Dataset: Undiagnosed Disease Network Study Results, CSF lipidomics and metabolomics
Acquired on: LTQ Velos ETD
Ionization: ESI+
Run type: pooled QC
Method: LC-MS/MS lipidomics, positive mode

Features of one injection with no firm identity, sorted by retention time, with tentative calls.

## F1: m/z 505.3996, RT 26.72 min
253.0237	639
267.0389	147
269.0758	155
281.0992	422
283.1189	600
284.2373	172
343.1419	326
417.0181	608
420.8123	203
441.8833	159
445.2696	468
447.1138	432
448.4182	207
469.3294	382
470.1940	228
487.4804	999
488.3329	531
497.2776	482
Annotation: Tentative composition C30H53N2O4+. This scan alone may not settle the call. Much of the strong signal is not assigned to this ion.

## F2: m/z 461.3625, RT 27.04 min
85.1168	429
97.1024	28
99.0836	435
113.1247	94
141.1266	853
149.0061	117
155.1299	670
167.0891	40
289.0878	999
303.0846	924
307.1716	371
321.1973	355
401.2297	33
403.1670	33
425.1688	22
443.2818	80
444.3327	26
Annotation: Tentative composition C29H49O4+. This ion alone may not settle the call. Much of the strong signal is not assigned to this ion.

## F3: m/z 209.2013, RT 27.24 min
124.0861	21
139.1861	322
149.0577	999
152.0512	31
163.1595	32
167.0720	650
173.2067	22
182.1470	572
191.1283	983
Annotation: Tentative composition C13H25N2+. This scan alone may not settle the call. Much of the strong signal is not assigned to this ion.

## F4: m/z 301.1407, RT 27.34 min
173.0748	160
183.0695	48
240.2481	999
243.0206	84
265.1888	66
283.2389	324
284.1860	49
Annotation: The ion is C16H22NaO4+. This scan alone may not settle the call.

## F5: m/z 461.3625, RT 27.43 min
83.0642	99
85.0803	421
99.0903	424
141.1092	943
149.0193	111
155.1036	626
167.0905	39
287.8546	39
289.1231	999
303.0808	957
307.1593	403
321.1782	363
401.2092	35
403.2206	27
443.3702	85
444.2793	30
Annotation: Tentative composition C29H49O4+. This ion alone may not settle the call. Much of the strong signal is not assigned to this ion.

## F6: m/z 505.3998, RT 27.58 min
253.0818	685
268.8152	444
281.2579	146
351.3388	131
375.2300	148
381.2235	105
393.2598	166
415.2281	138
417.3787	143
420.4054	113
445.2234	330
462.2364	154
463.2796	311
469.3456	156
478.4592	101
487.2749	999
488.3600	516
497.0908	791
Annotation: Tentative composition C30H53N2O4+. This scan alone may not settle the call.

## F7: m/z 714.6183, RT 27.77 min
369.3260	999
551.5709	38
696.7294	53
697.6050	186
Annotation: Tentative composition C49H80NO2+. This scan alone may not settle the call. Much of the strong signal is not assigned to this ion.

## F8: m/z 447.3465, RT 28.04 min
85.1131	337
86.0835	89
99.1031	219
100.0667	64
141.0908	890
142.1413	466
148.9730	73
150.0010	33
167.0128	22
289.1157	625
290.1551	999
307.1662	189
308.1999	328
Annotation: Tentative composition C28H47O4+. This scan alone may not settle the call. Much of the strong signal is not assigned to this ion.
